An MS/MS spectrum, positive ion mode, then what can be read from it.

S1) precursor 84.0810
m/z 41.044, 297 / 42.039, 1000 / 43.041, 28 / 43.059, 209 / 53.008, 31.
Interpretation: Tentative composition C5H10N+. Much of the strong signal is not assigned to this ion. tR 0.1 min.

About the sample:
Source given for the study: unidentified soil organisms
MS platform: TripleTOF 5600
Material: soil
Method: positive mode, TripleTOF 5600
Dataset: Nitrogen deposition soil samples
Repository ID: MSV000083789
